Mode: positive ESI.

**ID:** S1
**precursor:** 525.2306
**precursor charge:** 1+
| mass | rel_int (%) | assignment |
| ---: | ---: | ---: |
| 67.0547 | 8 | C5H7+ |
| 79.0545 | 9 | C6H7+ |
| 81.0701 | 9 | C6H9+ |
| 85.0649 | 6 | C5H9O+ |
| 89.0598 | 13 | C4H9O2+ |
| 91.0542 | 12 | C7H7+ |
| 93.0699 | 8 | C7H9+ |
| 95.0856 | 4 | C7H11+ |
| 97.0649 | 5 | C6H9O+ |
| 105.0699 | 16 | C8H9+ |
| 107.0856 | 6 | C8H11+ |
| 117.0699 | 20 | C9H9+ |
| 119.0855 | 9 | C9H11+ |
| 129.0700 | 12 | C10H9+ |
| 131.0856 | 7 | C10H11+ |
| 133.0859 | 7 |  |
| 133.1011 | 9 |  |
| 143.0857 | 22 | C11H11+ |
| 145.1013 | 100 | C11H13+ |
| 146.1046 | 4 |  |
| 149.0963 | 4 | C10H13O+ |
| 157.1014 | 8 | C12H13+ |
| 159.1169 | 7 | C12H15+ |
| 161.1329 | 7 | C12H17+ |
| 171.1382 | 4 |  |
| 185.1326 | 30 | C14H17+ |
| 203.1432 | 17 | C14H19O+ |
| 225.1256 | 4 | C14H18NaO+ |
| 275.1256 | 4 | C14H20NaO4+ |
| 285.1458 | 13 | C16H22NaO3+ |
| 335.1459 | 5 | C16H24NaO6+ (loss of C8H14O5) |
| 345.1684 | 18 | C18H26NaO5+ (loss of C6H12O6) |
| 405.1888 | 33 | C20H30NaO7+ (loss of C4H8O4) |
| 465.2094 | 62 | C22H34NaO9+ (loss of C2H4O2) |
| 466.2134 | 5 |  |
| 525.2295 | 91 | C24H38NaO11+ (precursor) |
ID: C24H38NaO11+; most likely C24H38O11 as [M+Na]+. No structure assigned. Retention time: 4.8 min.

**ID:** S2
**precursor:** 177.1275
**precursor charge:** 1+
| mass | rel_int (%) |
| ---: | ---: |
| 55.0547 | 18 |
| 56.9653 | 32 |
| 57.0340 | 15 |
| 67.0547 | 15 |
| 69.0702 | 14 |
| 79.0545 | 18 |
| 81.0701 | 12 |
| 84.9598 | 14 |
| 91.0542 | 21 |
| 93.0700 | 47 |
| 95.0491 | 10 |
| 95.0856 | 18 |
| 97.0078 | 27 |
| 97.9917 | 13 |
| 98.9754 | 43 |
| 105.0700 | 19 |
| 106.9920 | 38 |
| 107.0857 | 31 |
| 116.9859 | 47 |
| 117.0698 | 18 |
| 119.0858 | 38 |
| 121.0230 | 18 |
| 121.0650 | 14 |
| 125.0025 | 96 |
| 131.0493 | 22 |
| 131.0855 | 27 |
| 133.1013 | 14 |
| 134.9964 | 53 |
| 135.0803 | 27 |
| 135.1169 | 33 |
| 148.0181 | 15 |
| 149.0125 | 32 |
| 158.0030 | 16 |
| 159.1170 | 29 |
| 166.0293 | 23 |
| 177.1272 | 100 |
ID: The ion is C12H17O+. Retention time: 4.8 min.

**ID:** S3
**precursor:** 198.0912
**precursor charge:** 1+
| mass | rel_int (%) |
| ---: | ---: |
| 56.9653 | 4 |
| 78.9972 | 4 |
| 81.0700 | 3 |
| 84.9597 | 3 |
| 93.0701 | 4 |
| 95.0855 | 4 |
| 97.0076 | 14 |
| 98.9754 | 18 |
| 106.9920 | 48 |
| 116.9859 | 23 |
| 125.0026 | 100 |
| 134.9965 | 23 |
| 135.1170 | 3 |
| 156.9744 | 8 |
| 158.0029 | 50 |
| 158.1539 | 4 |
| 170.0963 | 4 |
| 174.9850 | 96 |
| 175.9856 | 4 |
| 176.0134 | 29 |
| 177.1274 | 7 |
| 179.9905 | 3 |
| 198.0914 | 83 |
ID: Reads as calcium adduct ion (CaC7H16N3O+). Retention time: 4.8 min.

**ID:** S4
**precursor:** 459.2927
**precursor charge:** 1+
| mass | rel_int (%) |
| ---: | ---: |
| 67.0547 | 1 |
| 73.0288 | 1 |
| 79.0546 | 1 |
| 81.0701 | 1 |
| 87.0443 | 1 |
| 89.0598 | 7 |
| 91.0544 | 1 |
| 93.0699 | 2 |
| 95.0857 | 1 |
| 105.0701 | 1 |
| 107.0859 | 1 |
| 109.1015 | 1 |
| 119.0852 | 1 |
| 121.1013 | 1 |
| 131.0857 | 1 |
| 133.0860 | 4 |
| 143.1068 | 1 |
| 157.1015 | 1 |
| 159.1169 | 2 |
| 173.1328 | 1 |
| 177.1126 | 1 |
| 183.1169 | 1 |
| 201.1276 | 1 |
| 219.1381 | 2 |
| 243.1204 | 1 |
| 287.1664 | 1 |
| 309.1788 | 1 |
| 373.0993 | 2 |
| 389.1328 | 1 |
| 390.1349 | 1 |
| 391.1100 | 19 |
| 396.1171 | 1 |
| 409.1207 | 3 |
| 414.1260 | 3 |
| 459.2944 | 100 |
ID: Small ions: 159.1169 C12H15+, 121.1013 C9H13+, 119.0852 C9H11+, 95.0857 C7H11+, 93.0699 C7H9+, 89.0598 C4H9O2+, 87.0443 C4H7O2+, 81.0701 C6H9+. No formula scored well. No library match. Retention time: 4.8 min.

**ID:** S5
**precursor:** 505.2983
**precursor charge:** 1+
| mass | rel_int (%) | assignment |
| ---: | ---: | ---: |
| 57.0704 | 4 | C4H9+ |
| 59.0496 | 1 | C3H7O+ |
| 67.0546 | 2 | C5H7+ |
| 73.0286 | 4 | C3H5O2+ |
| 79.0545 | 3 | C6H7+ |
| 81.0699 | 3 | C6H9+ |
| 87.0442 | 5 | C4H7O2+ |
| 89.0598 | 18 | C4H9O2+ |
| 91.0541 | 2 | C7H7+ |
| 93.0701 | 4 | C7H9+ |
| 95.0856 | 3 | C7H11+ |
| 97.0647 | 2 | C6H9O+ |
| 103.0390 | 3 | C4H7O3+ |
| 105.0699 | 2 | C8H9+ |
| 107.0853 | 3 | C8H11+ |
| 109.1007 | 2 | C8H13+ |
| 119.0854 | 4 | C9H11+ |
| 121.1013 | 2 | C9H13+ |
| 133.0860 | 8 |  |
| 133.1010 | 1 |  |
| 135.0909 | 4 |  |
| 143.1066 | 6 | C8H15O2+ |
| 145.1013 | 2 | C11H13+ |
| 147.1166 | 1 | C11H15+ |
| 159.1169 | 1 | C12H15+ |
| 171.1382 | 9 | C10H19O2+ |
| 177.1120 | 1 | C8H17O4+ |
| 187.1483 | 2 | C14H19+ |
| 189.1270 | 1 | C13H17O+ |
| 206.0579 | 1 |  |
| 383.0967 | 2 |  |
| 399.1499 | 1 |  |
| 417.1627 | 3 |  |
| 447.3456 | 1 |  |
| 487.2940 | 1 |  |
| 505.2970 | 100 | C23H46NaO10+ (precursor) |
ID: C23H46NaO10+; most likely C23H46O10 as [M+Na]+. No structure assigned. Another ion of the same compound would help confirm this. Retention time: 4.9 min.

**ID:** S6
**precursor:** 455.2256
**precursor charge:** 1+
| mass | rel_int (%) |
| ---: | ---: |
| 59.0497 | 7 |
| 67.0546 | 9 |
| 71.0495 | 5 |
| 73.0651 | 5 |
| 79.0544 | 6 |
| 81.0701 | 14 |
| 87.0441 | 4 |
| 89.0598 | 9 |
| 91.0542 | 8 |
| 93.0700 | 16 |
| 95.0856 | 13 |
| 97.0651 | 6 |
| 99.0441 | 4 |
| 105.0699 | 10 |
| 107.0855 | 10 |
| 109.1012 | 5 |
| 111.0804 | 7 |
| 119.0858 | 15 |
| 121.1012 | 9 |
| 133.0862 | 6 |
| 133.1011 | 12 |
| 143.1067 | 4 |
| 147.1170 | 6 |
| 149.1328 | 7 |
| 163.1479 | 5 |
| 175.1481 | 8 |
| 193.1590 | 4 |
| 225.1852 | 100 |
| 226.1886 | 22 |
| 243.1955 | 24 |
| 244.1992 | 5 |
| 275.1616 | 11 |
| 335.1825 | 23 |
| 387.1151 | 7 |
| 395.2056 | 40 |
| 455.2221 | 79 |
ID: Neutral losses: C2H4O2 to 395.2056, C6H12O6 to 275.1616. Small ions: 149.1328 C11H17+, 147.1170 C11H15+, 121.1012 C9H13+, 119.0858 C9H11+, 111.0804 C7H11O+, 109.1012 C8H13+, 107.0855 C8H11+, 105.0699 C8H9+, 97.0651 C6H9O+, 95.0856 C7H11+, 93.0700 C7H9+, 91.0542 C7H7+, 89.0598 C4H9O2+, 81.0701 C6H9+, 79.0544 C6H7+, 73.0651 C4H9O+, 67.0546 C5H7+, 59.0497 C3H7O+. Candidate ion formulas, none certain: C21H36NaO9+ (91% of fragment height). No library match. Retention time: 4.9 min.

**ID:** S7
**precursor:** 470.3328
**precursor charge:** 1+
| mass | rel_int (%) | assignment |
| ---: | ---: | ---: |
| 57.0340 | 6 | C3H5O+ |
| 59.0496 | 100 | C3H7O+ |
| 81.0702 | 3 |  |
| 87.0442 | 37 | C4H7O2+ |
| 89.0598 | 10 | C4H9O2+ |
| 117.0911 | 35 | C6H13O2+ |
| 133.0862 | 5 |  |
| 143.1067 | 3 |  |
| 157.1225 | 24 | C9H17O2+ |
| 175.1329 | 12 | C9H19O3+ |
| 233.1753 | 4 | C12H25O4+ |
| 447.3470 | 4 |  |
ID: Best ion formula, uncertain: C22H48NO9+. Retention time: 4.9 min.

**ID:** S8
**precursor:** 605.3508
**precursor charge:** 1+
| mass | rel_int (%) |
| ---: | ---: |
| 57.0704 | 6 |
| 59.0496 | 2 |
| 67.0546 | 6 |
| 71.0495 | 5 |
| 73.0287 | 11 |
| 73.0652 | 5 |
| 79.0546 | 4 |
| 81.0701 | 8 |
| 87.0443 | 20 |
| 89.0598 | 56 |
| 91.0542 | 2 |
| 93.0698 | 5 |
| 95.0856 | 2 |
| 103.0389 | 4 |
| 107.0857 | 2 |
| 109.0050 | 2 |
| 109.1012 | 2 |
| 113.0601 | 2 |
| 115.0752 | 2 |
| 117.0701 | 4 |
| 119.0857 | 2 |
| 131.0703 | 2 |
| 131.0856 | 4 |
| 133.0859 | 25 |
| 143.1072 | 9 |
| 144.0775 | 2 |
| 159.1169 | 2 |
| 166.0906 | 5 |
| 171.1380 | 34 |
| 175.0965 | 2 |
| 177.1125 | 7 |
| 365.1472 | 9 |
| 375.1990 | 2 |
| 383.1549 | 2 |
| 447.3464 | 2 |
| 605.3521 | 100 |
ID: Small ions: 171.1380 C10H19O2+, 143.1072 C8H15O2+, 131.0856 C10H11+, 117.0701 C9H9+, 103.0389 C4H7O3+, 93.0698 C7H9+, 89.0598 C4H9O2+, 87.0443 C4H7O2+, 81.0701 C6H9+, 79.0546 C6H7+, 73.0652 C4H9O+, 73.0287 C3H5O2+, 71.0495 C4H7O+, 67.0546 C5H7+, 57.0704 C4H9+. Candidate ion formulas, none certain: C30H53O12+ (91% of fragment height). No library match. Retention time: 4.9 min.

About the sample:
Organism or sample type: Homo sapiens
MS platform: Q Exactive
Study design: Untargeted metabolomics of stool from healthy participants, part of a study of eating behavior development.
Method: C18 RP-UHPLC, Q Exactive, positive mode
Extract: ethanol-water (9:1)
Clinical group: healthy
Material: stool
Data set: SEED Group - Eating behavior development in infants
